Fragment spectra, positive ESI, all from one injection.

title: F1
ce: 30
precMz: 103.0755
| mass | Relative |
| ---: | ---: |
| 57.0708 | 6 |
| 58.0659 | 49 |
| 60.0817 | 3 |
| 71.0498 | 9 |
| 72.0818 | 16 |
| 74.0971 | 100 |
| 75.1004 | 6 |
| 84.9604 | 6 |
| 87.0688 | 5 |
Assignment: Ion formula probably C5H11O2+. Eluted at 11.2 min.

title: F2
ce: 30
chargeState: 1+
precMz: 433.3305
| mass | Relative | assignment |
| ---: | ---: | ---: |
| 57.0709 | 65 | C4H9+ |
| 58.0661 | 22 |  |
| 71.0862 | 100 | C5H11+ |
| 85.1016 | 77 | C6H13+ |
| 88.0761 | 10 |  |
| 89.0604 | 19 |  |
| 97.0653 | 8 | C6H9O+ |
| 115.0763 | 10 | C6H11O2+ |
| 123.0802 | 8 | C8H11O+ |
| 133.0864 | 10 |  |
| 139.0753 | 6 | C8H11O2+ |
| 140.1439 | 14 |  |
| 149.0229 | 92 | C8H5O3+ |
| 169.0868 | 7 | C9H13O3+ |
Assignment: C27H45O4+; most likely C27H44O4 as [M+H]+. No structure assigned. Likely class: Benzene and substituted derivatives. Eluted at 11.2 min.
Candidates for C27H44O4 [M+H]+, with the chance of each: CC(C)CCCCCCCOC(=O)c1ccccc1C(=O)OCCCCCCC(C)C 0.14; 2-O-decyl 1-O-nonyl benzene-1,2-dicarboxylate, CCCCCCCCCCOC(=O)c1ccccc1C(=O)OCCCCCCCCC 0.09; not listed 0.77

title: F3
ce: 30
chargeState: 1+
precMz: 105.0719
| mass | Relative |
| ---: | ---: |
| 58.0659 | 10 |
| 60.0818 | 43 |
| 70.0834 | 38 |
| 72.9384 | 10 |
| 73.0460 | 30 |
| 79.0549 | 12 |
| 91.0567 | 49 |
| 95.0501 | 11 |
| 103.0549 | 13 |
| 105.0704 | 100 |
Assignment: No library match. No formula scored well. Mass differences fit CH4O to 73.0460. By mass alone: 103.0549 C8H7+, 79.0549 C6H7+. Eluted at 11.2 min.

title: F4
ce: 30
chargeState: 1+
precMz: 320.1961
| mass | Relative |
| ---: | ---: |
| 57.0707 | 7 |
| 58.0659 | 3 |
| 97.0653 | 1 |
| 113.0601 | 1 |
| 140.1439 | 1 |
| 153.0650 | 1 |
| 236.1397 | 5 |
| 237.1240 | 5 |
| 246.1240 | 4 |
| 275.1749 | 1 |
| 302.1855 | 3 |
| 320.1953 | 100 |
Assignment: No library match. No formula scored well. By mass alone: 140.1439 C9H18N+, 113.0601 C6H9O2+, 97.0653 C6H9O+. Eluted at 11.3 min.

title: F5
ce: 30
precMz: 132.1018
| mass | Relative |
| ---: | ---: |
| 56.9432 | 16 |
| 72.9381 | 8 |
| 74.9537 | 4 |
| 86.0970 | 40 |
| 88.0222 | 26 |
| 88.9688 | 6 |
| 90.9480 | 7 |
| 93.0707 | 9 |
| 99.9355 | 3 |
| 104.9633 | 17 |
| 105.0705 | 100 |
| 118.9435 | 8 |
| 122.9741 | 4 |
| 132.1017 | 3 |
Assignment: Ion formula C6H14NO2+; adduct and structure open. Much of the strong signal is not assigned to this ion. Eluted at 11.3 min.

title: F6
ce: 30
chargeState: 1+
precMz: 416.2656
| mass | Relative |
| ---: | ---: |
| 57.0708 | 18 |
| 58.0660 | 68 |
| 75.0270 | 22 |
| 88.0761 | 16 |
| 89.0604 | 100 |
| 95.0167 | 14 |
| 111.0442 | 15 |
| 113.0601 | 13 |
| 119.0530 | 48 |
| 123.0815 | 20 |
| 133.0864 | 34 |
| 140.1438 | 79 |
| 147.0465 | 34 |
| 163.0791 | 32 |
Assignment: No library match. No formula scored well. By mass alone: 140.1438 C9H18N+, 133.0864 C6H13O3+, 113.0601 C6H9O2+, 111.0442 C6H7O2+, 89.0604 C4H9O2+, 88.0761 C4H10NO+. Commonly read as 133.0864 (polyethylene glycol unit), 89.0604 (polyethylene glycol unit), though other structures fit. Eluted at 11.2 min.

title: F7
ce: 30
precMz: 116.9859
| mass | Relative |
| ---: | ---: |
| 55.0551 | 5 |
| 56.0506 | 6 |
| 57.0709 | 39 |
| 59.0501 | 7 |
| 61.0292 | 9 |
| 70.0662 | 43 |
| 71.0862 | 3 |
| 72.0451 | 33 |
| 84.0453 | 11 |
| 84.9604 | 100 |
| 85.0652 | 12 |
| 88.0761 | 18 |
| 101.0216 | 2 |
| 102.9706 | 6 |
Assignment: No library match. No formula scored well. Mass differences fit CH4O to 84.9604. Eluted at 11.2 min.

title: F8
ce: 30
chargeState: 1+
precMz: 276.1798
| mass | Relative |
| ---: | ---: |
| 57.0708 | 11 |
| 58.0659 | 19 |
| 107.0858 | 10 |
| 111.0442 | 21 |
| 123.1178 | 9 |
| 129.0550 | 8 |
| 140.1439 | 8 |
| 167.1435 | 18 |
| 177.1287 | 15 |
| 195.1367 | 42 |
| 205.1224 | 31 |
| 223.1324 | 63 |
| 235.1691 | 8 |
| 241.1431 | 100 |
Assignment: C13H26NO5+; most likely C13H22O5 as [M+NH4]+. No structure assigned. Eluted at 11.3 min.

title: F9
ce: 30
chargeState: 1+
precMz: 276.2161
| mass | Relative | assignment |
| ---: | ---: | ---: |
| 57.0709 | 100 | C4H9+ |
| 58.0660 | 92 | C3H8N+ |
| 71.0862 | 20 | C5H11+ |
| 97.0662 | 17 |  |
| 115.0763 | 17 | C6H11O2+ (loss of C8H19NO2) |
| 123.0802 | 18 | C8H11O+ (loss of C6H19NO3) |
| 139.0738 | 19 |  |
| 140.1438 | 90 | C9H18N+ (loss of C5H12O4) |
| 171.1024 | 26 |  |
| 195.1374 | 23 |  |
| 209.1171 | 24 |  |
| 221.1171 | 17 |  |
| 226.1795 | 20 |  |
| 235.1691 | 29 |  |
Assignment: Ion formula probably C14H30NO4+. Eluted at 11.3 min.

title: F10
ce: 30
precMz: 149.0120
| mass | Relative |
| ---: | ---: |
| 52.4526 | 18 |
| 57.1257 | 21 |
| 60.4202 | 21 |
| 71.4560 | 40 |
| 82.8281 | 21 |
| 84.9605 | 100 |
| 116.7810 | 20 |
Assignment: Reads as inorganic or metal-containing ion. A better scan would help confirm this. Eluted at 11.3 min.

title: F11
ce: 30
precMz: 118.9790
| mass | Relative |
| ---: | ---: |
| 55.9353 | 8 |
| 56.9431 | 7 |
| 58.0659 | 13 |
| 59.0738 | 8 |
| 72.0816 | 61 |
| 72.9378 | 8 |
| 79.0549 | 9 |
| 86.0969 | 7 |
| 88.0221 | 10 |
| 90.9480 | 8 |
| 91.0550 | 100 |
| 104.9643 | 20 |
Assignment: Reads as inorganic or metal-containing ion. A better scan would help confirm this. Eluted at 11.3 min.

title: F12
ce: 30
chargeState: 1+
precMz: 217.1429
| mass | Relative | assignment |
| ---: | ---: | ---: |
| 69.0706 | 16 | C5H9+ (loss of C6H12O4) |
| 69.9400 | 13 |  |
| 81.0708 | 19 | C6H9+ (loss of C5H12O4) |
| 93.0706 | 11 | C7H9+ (loss of C4H12O4) |
| 95.0862 | 12 | C7H11+ (loss of C4H10O4) |
| 97.1016 | 14 | C7H13+ (loss of C4H8O4) |
| 107.0858 | 13 | C8H11+ (loss of C3H10O4) |
| 111.1175 | 11 | C8H15+ (loss of C3H6O4) |
| 121.1009 | 59 | C9H13+ (loss of C2H8O4) |
| 130.0328 | 17 |  |
| 139.1111 | 100 |  |
| 149.0956 | 19 | C10H13O+ (loss of CH8O3) |
| 184.1337 | 12 |  |
| 217.1427 | 24 | C11H21O4+ precursor |
Assignment: [M+H]+ of C11H20O4; best candidate, uncertain: 10-Methoxy-10-oxodecanoic acid, COC(=O)CCCCCCCCC(=O)O. Eluted at 11.2 min.
Candidates for C11H20O4 [M+H]+, with the chance of each: 10-Methoxy-10-oxodecanoic acid, COC(=O)CCCCCCCCC(=O)O 0.57; Undecanedioic acid, O=C(O)CCCCCCCCCC(=O)O 0.21; not listed 0.22

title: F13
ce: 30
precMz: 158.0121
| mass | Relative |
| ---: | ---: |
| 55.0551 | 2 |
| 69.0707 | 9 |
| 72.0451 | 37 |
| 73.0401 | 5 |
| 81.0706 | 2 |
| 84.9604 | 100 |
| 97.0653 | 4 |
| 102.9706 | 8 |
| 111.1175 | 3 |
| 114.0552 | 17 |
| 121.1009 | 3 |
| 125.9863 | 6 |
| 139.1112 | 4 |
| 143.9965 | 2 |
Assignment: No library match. No formula scored well. Eluted at 11.3 min.

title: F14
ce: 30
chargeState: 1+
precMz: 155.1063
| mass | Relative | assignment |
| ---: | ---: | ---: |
| 67.0550 | 21 | C5H7+ (loss of C4H8O2) |
| 69.0706 | 11 | C5H9+ (loss of C4H6O2) |
| 71.0498 | 10 | C4H7O+ (loss of C5H8O) |
| 81.0706 | 100 | C6H9+ (loss of C3H6O2) |
| 90.9035 | 58 |  |
| 95.0860 | 78 | C7H11+ (loss of C2H4O2) |
| 97.0653 | 18 | C6H9O+ (loss of C3H6O) |
| 109.1011 | 51 | C8H13+ (loss of CH2O2) |
| 112.1129 | 11 |  |
| 113.0189 | 48 |  |
| 122.9301 | 59 |  |
| 137.0962 | 26 | C9H13O+ (loss of H2O) |
| 140.9401 | 54 |  |
| 155.1076 | 47 | C9H15O2+ precursor |
Assignment: C9H15O2+; most likely C9H14O2 as [M+H]+. No structure assigned. Eluted at 11.2 min.

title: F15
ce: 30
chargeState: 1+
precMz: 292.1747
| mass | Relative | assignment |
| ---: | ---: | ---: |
| 57.0708 | 6 | C4H9+ |
| 58.0663 | 14 |  |
| 69.0706 | 9 | C5H9+ |
| 83.0861 | 24 | C6H11+ |
| 97.0653 | 11 | C6H9O+ (loss of C7H17NO5) |
| 101.0600 | 31 | C5H9O2+ (loss of C8H17NO4) |
| 111.0808 | 29 | C7H11O+ (loss of C6H15NO5) |
| 129.0910 | 100 | C7H13O2+ (loss of C6H13NO4) |
| 149.0230 | 15 | C8H5O3+ (loss of C5H21NO3) |
| 169.0868 | 16 |  |
| 194.9411 | 7 |  |
| 211.1336 | 7 | C12H19O3+ (loss of CH7NO3) |
| 212.9521 | 6 |  |
| 265.0878 | 6 |  |
Assignment: Ion formula probably C13H26NO6+. Eluted at 11.2 min.

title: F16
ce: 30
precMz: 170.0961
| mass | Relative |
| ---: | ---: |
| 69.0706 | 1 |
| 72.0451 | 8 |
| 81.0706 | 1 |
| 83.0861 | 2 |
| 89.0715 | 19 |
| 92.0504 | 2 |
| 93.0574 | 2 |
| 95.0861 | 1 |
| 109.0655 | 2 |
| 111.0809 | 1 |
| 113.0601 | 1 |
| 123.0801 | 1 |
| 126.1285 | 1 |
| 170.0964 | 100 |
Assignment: Ion formula C12H12N+; adduct and structure open. Eluted at 11.2 min.

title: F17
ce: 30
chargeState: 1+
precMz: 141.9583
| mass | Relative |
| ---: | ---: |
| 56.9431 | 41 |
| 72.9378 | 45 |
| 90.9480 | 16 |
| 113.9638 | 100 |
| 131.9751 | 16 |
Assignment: Reads as inorganic or metal-containing ion. Eluted at 11.2 min.

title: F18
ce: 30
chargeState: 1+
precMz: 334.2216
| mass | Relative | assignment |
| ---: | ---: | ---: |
| 57.0708 | 18 | C4H9+ |
| 58.0658 | 71 | C3H8N+ |
| 59.0501 | 25 | C3H7O+ |
| 84.0819 | 29 | C5H10N+ |
| 95.0862 | 18 | C7H11+ |
| 97.0653 | 19 | C6H9O+ |
| 99.0442 | 23 | C5H7O2+ |
| 100.0768 | 19 | C5H10NO+ |
| 102.0561 | 21 | C4H8NO2+ |
| 113.0601 | 49 | C6H9O2+ |
| 140.1439 | 49 | C9H18N+ (loss of C7H14O6) |
| 144.1013 | 100 |  |
| 160.0428 | 18 |  |
| 169.0847 | 25 |  |
Assignment: Ion formula probably C16H32NO6+. A better scan would help confirm this. Eluted at 11.2 min.

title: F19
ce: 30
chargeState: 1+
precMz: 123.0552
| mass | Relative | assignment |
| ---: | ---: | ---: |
| 67.0551 | 1 | C5H7+ (loss of CN2O) |
| 79.0549 | 2 |  |
| 80.0502 | 9 | C5H6N+ (loss of HNCO) |
| 81.0706 | 4 |  |
| 90.9036 | 2 |  |
| 95.0862 | 2 |  |
| 96.0449 | 3 | C5H6NO+ (loss of HCN) |
| 123.0556 | 100 | C6H7N2O+ precursor |
Assignment: [M+H]+ of C6H6N2O, probably Nicotinamide, NC(=O)c1cccnc1. Eluted at 11.3 min.
Candidates for C6H6N2O [M+H]+, with the chance of each: Nicotinamide, NC(=O)c1cccnc1 0.88; Isonicotinamide, NC(=O)c1ccncc1 0.06; not listed 0.06

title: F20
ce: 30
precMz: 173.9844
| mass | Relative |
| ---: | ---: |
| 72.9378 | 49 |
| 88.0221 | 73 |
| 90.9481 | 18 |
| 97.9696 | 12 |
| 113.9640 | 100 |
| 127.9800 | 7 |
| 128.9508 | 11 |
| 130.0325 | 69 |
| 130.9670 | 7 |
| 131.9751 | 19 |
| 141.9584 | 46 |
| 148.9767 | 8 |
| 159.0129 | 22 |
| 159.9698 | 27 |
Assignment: Reads as inorganic or metal-containing ion. Eluted at 11.2 min.

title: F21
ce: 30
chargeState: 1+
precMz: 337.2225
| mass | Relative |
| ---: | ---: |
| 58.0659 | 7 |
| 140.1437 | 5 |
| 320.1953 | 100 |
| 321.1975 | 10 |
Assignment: Ion formula probably C17H29N4O3+. This ion alone may not settle the call. Eluted at 11.3 min.

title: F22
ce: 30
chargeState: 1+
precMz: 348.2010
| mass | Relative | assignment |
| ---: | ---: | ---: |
| 57.0708 | 20 | C4H9+ |
| 58.0659 | 37 | C3H8N+ |
| 59.0501 | 9 | C3H7O+ |
| 83.0495 | 10 | C5H7O+ |
| 88.0997 | 8 |  |
| 97.0653 | 25 | C6H9O+ |
| 99.0451 | 12 | C5H7O2+ |
| 101.0602 | 9 | C5H9O2+ |
| 125.0607 | 14 | C7H9O2+ |
| 136.0619 | 100 |  |
| 140.1439 | 25 | C9H18N+ |
| 143.0700 | 69 | C7H11O3+ |
| 169.0868 | 24 | C9H13O3+ (loss of C7H17NO4) |
| 310.0680 | 10 |  |
Assignment: Ion formula probably C16H30NO7+. Eluted at 11.1 min.
Candidates for C16H29NO7 [M+H]+, with the chance of each: CC(COC(=O)C(C)(C)N)OC(C)(C)C(=O)CCC(=O)OCCO 0.13; not listed 0.87

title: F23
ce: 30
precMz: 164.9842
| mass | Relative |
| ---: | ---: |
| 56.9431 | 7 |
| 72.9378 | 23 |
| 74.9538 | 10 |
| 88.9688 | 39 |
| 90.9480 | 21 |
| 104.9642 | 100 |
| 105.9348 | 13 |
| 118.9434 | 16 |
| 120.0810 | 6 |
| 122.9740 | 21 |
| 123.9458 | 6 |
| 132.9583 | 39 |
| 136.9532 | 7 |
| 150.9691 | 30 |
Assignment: Reads as inorganic or metal-containing ion. Eluted at 11.2 min.

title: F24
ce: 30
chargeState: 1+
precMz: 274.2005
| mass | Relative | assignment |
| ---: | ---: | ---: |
| 57.0708 | 100 | C4H9+ |
| 58.0659 | 87 | C3H8N+ |
| 83.0861 | 53 | C6H11+ (loss of C8H17NO4) |
| 101.0602 | 74 | C5H9O2+ (loss of C9H19NO2) |
| 111.0443 | 83 | C6H7O2+ (loss of C8H21NO2) |
| 140.1423 | 70 |  |
| 147.1176 | 47 | C11H15+ (loss of C3H13NO4) |
| 161.1333 | 46 | C12H17+ (loss of C2H11NO4) |
| 189.1266 | 68 |  |
| 193.1236 | 51 | C12H17O2+ (loss of C2H11NO2) |
| 207.1380 | 95 | C13H19O2+ (loss of CH9NO2) |
| 221.1202 | 53 |  |
| 224.1669 | 47 |  |
| 239.1279 | 61 |  |
Assignment: Ion formula probably C14H28NO4+. Eluted at 11.1 min.

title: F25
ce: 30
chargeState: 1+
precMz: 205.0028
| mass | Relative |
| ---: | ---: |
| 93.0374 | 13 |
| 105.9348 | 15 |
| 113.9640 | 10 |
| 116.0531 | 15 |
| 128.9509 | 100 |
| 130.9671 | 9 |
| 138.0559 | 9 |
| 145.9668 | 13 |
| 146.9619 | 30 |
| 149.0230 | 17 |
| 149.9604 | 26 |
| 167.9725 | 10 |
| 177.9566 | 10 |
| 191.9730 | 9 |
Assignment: Reads as inorganic or metal-containing ion. Eluted at 11.1 min.

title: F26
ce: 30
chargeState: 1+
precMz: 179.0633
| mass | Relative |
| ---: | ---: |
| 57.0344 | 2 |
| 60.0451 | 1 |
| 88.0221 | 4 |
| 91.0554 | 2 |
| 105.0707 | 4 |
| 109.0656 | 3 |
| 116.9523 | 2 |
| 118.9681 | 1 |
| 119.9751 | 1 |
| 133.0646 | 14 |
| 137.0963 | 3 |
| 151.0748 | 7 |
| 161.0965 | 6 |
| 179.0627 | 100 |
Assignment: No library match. No formula scored well. By mass alone: 105.0707 C8H9+. Eluted at 11.3 min.

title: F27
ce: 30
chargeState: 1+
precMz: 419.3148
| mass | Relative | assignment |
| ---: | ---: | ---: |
| 57.0709 | 46 | C4H9+ |
| 58.0659 | 4 |  |
| 71.0862 | 100 | C5H11+ |
| 72.0898 | 4 |  |
| 85.1016 | 52 | C6H13+ |
| 97.0653 | 2 |  |
| 140.1437 | 4 |  |
| 149.0228 | 77 | C8H5O3+ |
| 150.0271 | 3 |  |
| 167.0348 | 5 | C8H7O4+ |
Assignment: C26H43O4+; most likely C26H42O4 as [M+H]+. No structure assigned. This spectrum alone may not be enough to confirm it. Eluted at 11.1 min.

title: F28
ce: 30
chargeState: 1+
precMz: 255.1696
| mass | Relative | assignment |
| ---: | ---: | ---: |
| 57.0708 | 11 | C4H9+ (loss of C9H14N2O3) |
| 73.0401 | 18 | C2H5N2O+ (loss of C11H18O2) |
| 81.0706 | 10 | C6H9+ (loss of C7H14N2O3) |
| 95.0861 | 20 | C7H11+ (loss of C6H12N2O3) |
| 101.0602 | 9 | C5H9O2+ (loss of C8H14N2O) |
| 107.0858 | 20 | C8H11+ (loss of C5H12N2O3) |
| 109.1013 | 10 | C8H13+ (loss of C5H10N2O3) |
| 121.1008 | 12 | C9H13+ (loss of C4H10N2O3) |
| 137.1326 | 25 | C10H17+ (loss of C3H6N2O3) |
| 149.1318 | 78 |  |
| 161.0966 | 33 | C11H13O+ (loss of C2H10N2O2) |
| 179.1059 | 10 |  |
| 195.1374 | 11 |  |
| 255.1698 | 100 | C13H23N2O3+ precursor |
Assignment: Ion formula probably C13H23N2O3+. This spectrum alone may not be enough to confirm it. Eluted at 11.2 min.

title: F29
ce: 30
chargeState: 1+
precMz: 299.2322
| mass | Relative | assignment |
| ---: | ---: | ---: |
| 57.0708 | 20 | C4H9+ |
| 58.0659 | 63 | C3H8N+ |
| 61.0405 | 13 |  |
| 69.0706 | 11 | C5H9+ |
| 73.0407 | 100 | C2H5N2O+ |
| 95.0862 | 17 | C7H11+ |
| 97.1016 | 17 | C7H13+ |
| 107.0858 | 11 | C8H11+ (loss of C8H20N2O3) |
| 109.1013 | 16 | C8H13+ (loss of C8H18N2O3) |
| 123.1178 | 21 | C9H15+ (loss of C7H16N2O3) |
| 133.0864 | 17 |  |
| 137.1328 | 12 | C10H17+ (loss of C6H14N2O3) |
| 140.1439 | 41 | C9H18N+ (loss of C7H13NO3) |
| 236.2020 | 16 | C15H26NO+ (loss of CH5NO2) |
Assignment: Ion formula probably C16H31N2O3+. Eluted at 11.2 min.

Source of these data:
Organism: Homo sapiens
Instrument: Agilent 6545 QTOF
Preparation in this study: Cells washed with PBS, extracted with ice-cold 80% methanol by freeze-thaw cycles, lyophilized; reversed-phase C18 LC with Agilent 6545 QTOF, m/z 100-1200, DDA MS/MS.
Sample metadata: extract: 80% methanol; genotype: KDM2B knockdown (shKDM2B); strain: MDA-MB-231; material: breast cancer cells; chromatography: Reversed phase; Agilent InfityLab Poroshell 120 SB-C18 (100 x 2.1mm, 2.7um)
Study: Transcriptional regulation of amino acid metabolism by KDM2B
